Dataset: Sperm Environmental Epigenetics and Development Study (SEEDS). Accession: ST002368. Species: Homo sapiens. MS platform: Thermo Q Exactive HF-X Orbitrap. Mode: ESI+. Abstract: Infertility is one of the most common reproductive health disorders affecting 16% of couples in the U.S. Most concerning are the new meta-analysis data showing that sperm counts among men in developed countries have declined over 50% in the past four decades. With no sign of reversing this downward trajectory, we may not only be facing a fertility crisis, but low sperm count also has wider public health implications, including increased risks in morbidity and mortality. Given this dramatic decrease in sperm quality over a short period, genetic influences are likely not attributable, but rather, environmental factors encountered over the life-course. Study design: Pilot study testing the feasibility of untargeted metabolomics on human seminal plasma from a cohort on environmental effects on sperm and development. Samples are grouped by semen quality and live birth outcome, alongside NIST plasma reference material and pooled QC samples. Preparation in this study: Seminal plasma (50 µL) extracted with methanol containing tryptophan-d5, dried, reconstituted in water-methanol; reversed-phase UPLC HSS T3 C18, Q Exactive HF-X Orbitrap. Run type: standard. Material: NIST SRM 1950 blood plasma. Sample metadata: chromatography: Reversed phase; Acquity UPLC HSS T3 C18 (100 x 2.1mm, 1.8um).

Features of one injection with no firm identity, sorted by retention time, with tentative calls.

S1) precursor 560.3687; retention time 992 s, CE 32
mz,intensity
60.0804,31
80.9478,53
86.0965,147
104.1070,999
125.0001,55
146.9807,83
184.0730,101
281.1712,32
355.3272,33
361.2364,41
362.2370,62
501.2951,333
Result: Likely the lipid LPC 19:0 (C27H56NO7P, [M+Na]+).
Assigned peaks: m/z 86.0965 C5H12N+ | m/z 104.1070 C5H14NO+ | m/z 501.2951 C24H47NaO7P+ loss of C3H9N

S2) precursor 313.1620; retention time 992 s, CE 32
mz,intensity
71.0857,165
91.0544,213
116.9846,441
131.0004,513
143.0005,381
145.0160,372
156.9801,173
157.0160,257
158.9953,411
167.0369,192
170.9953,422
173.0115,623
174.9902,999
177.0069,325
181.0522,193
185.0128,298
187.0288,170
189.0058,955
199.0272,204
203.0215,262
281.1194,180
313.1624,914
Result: Ion formula probably C14H26NaO6+. The call may need more than this one scan. Much of the strong signal is not assigned to this ion. The spectrum may be mixed.

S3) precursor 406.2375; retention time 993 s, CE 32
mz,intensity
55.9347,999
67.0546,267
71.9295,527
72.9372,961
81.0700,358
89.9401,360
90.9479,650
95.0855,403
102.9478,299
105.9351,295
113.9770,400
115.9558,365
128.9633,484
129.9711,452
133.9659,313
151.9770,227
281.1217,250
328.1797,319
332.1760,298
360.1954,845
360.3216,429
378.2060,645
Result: Likely iron adduct ion: FeC18H39N4ONa+.

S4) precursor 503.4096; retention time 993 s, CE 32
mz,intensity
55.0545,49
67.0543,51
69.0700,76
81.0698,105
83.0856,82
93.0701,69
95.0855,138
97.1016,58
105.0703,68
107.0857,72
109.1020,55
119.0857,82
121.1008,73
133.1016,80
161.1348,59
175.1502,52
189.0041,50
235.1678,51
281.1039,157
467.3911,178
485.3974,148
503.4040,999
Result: By mass alone: 133.1016 C10H13+, 121.1008 C9H13+, 119.0857 C9H11+, 107.0857 C8H11+, 105.0703 C8H9+, 97.1016 C7H13+, 95.0855 C7H11+, 93.0701 C7H9+, 83.0856 C6H11+, 81.0698 C6H9+, 69.0700 C5H9+, 67.0543 C5H7+, 55.0545 C4H7+.

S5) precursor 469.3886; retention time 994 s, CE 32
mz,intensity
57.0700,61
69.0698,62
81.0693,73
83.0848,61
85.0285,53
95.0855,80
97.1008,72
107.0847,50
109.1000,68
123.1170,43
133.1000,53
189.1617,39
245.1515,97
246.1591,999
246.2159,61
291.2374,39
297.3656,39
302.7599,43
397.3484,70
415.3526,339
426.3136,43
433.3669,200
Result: By mass alone: 97.1008 C7H13+, 95.0855 C7H11+, 85.0285 C4H5O2+, 69.0698 C5H9+, 57.0700 C4H9+. The spectrum may be mixed.

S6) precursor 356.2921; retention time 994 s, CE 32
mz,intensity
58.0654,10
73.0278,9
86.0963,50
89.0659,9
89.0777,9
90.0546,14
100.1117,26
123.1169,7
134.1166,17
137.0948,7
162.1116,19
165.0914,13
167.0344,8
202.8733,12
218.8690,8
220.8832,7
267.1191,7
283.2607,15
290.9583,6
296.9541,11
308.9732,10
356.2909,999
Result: The ion is C22H39NNaO+. Another ion of the same compound would help confirm this.

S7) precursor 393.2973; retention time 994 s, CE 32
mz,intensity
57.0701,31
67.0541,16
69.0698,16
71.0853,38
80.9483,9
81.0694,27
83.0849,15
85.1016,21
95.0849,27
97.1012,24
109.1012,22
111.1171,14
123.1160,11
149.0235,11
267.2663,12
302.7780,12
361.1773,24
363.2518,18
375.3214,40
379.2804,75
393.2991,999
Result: Ion formula probably C24H41O4+.
Assigned peaks: m/z 57.0701 C4H9+ | m/z 67.0541 C5H7+ | m/z 69.0698 C5H9+ | m/z 71.0853 C5H11+ | m/z 81.0694 C6H9+ | m/z 83.0849 C6H11+ | m/z 85.1016 C6H13+ | m/z 95.0849 C7H11+ | m/z 97.1012 C7H13+ | m/z 109.1012 C8H13+ | m/z 111.1171 C8H15+ | m/z 123.1160 C9H15+ | m/z 149.0235 C8H5O3+ | m/z 393.2991 C24H41O4+ precursor

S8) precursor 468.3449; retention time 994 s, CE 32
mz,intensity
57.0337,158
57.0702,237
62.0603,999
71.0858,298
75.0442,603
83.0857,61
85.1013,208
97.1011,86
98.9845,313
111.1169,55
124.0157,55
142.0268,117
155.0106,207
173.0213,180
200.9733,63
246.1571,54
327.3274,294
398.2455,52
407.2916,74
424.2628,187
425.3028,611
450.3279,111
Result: A weak lead: LPE O-18:0, C23H50NO6P, [M+H]+.
Assigned peaks: m/z 57.0337 C3H5O+ | m/z 57.0702 C4H9+ | m/z 62.0603 C2H8NO+ | m/z 71.0858 C5H11+ | m/z 75.0442 C3H7O2+ | m/z 83.0857 C6H11+ | m/z 85.1013 C6H13+ | m/z 97.1011 C7H13+ | m/z 98.9845 H4O4P+ | m/z 111.1169 C8H15+ | m/z 124.0157 C2H7NO3P+ | m/z 142.0268 C2H9NO4P+ | m/z 155.0106 C3H8O5P+ | m/z 173.0213 C3H10O6P+ | m/z 407.2916 C21H44O5P+ loss of C2H7NO | m/z 425.3028 C21H46O6P+ loss of C2H5N

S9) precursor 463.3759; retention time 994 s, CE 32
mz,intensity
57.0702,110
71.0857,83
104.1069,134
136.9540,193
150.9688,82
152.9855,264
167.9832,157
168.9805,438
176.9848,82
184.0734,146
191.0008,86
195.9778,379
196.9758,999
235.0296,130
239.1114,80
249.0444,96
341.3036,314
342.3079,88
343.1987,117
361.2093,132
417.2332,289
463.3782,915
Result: By mass alone: 104.1069 C5H14NO+, 71.0857 C5H11+, 57.0702 C4H9+.

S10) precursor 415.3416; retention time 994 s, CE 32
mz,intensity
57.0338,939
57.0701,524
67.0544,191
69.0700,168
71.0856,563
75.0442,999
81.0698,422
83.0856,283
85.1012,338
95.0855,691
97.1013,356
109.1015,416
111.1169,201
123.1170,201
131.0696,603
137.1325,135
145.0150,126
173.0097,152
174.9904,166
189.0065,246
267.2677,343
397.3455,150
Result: Ion formula probably C24H47O5+.
Assigned peaks: m/z 57.0338 C3H5O+ | m/z 57.0701 C4H9+ | m/z 67.0544 C5H7+ | m/z 69.0700 C5H9+ | m/z 71.0856 C5H11+ | m/z 75.0442 C3H7O2+ | m/z 81.0698 C6H9+ | m/z 83.0856 C6H11+ | m/z 85.1012 C6H13+ | m/z 95.0855 C7H11+ | m/z 97.1013 C7H13+ | m/z 109.1015 C8H13+ | m/z 111.1169 C8H15+ | m/z 123.1170 C9H15+ | m/z 131.0696 C6H11O3+ | m/z 137.1325 C10H17+ | m/z 267.2677 C18H35O+ loss of C6H12O4

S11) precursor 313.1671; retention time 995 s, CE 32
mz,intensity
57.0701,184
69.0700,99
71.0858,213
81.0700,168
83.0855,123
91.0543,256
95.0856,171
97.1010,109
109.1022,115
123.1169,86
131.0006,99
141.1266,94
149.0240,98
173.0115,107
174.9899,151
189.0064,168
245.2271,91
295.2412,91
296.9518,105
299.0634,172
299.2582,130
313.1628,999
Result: By mass alone: 123.1169 C9H15+, 97.1010 C7H13+, 95.0856 C7H11+, 91.0543 C7H7+, 83.0855 C6H11+, 81.0700 C6H9+, 71.0858 C5H11+, 69.0700 C5H9+, 57.0701 C4H9+. The spectrum may be mixed.

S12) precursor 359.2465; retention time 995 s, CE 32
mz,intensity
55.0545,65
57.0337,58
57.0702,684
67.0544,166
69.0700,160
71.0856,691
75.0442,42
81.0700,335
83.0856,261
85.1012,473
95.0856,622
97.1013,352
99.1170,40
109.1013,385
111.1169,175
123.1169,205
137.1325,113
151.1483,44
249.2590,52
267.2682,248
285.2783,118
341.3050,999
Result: By mass alone: 137.1325 C10H17+, 123.1169 C9H15+, 111.1169 C8H15+, 109.1013 C8H13+, 97.1013 C7H13+, 95.0856 C7H11+, 85.1012 C6H13+, 83.0856 C6H11+, 81.0700 C6H9+, 71.0856 C5H11+, 69.0700 C5H9+, 67.0544 C5H7+, 57.0702 C4H9+, 57.0337 C3H5O+, 55.0545 C4H7+. The spectrum may be mixed.

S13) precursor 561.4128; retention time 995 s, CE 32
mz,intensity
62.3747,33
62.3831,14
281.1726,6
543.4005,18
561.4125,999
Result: Ion formula probably C32H58NaO6+.

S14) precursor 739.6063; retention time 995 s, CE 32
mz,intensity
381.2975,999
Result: A weak lead: MG 18:0, C21H42O4, [2M+Na]+. Another ion of the same compound would help confirm this.
Assigned peaks: m/z 381.2975 C21H42NaO4+

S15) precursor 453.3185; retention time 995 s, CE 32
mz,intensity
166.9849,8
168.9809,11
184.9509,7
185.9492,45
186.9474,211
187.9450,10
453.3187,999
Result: The ion is C24H46NaO6+. Another ion of the same compound would help confirm this.

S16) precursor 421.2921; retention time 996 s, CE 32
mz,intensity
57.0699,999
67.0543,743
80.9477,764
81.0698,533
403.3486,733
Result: Ion formula probably C23H42NaO5+. Another ion of the same compound would help confirm this.
Assigned peaks: m/z 57.0699 C4H9+ | m/z 67.0543 C5H7+ | m/z 81.0698 C6H9+

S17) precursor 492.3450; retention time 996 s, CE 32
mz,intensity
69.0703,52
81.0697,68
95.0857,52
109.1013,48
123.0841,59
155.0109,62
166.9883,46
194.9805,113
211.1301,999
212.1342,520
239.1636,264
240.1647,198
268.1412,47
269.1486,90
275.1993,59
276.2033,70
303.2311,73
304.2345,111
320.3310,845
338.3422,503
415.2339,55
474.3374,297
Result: Ion formula probably C25H51NO6P+. The spectrum may be mixed.

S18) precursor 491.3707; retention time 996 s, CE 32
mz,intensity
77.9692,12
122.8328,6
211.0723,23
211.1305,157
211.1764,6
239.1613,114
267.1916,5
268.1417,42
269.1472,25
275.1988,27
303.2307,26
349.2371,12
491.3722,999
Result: Unassigned.

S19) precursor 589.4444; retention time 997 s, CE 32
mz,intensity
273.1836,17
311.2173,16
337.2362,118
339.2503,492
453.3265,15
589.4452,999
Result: Ion formula probably C34H62NaO6+. A better scan would help confirm this.
Assigned peaks: m/z 337.2362 C18H34NaO4+ | m/z 339.2503 C18H36NaO4+ | m/z 589.4452 C34H62NaO6+ precursor

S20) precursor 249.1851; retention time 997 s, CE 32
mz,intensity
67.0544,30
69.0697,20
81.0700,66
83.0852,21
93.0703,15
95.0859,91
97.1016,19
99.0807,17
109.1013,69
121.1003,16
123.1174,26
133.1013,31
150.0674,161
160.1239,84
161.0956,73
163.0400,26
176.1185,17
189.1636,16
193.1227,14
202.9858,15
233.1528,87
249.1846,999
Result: C16H25O2+; most likely C16H24O2 as [M+H]+. No structure assigned. The spectrum may be mixed.
Assigned peaks: m/z 67.0544 C5H7+ loss of C11H18O2 | m/z 69.0697 C5H9+ loss of C11H16O2 | m/z 81.0700 C6H9+ loss of C10H16O2 | m/z 83.0852 C6H11+ loss of C10H14O2 | m/z 93.0703 C7H9+ loss of C9H16O2 | m/z 95.0859 C7H11+ loss of C9H14O2 | m/z 97.1016 C7H13+ loss of C9H12O2 | m/z 99.0807 C6H11O+ loss of C10H14O | m/z 109.1013 C8H13+ loss of C8H12O2 | m/z 121.1003 C9H13+ loss of C7H12O2 | m/z 123.1174 C9H15+ loss of C7H10O2 | m/z 133.1013 C10H13+ loss of C6H12O2 | m/z 150.0674 C9H10O2+• | m/z 160.1239 C12H16+• | m/z 161.0956 C11H13O+ loss of C5H12O | m/z 189.1636 C14H21+ loss of C2H4O2 | m/z 193.1227 C12H17O2+ loss of C4H8 | m/z 233.1528 C15H21O2+ loss of CH4 | m/z 249.1846 C16H25O2+ precursor

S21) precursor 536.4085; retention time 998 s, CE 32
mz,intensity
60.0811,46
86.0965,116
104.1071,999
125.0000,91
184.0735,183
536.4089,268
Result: Likely the lipid LPC O-20:1 (C28H58NO6P, [M+H]+).
Assigned peaks: m/z 60.0811 C3H10N+ | m/z 86.0965 C5H12N+ | m/z 104.1071 C5H14NO+ | m/z 125.0000 C2H6O4P+ | m/z 184.0735 C5H15NO4P+ | m/z 536.4089 C28H59NO6P+ precursor

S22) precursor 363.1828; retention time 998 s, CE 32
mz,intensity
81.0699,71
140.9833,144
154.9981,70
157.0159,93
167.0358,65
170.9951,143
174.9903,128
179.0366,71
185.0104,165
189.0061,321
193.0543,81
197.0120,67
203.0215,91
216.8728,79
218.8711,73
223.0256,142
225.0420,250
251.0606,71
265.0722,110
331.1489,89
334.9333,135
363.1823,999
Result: Reads as metal adduct ion. A better scan would help confirm this. The spectrum may be mixed.
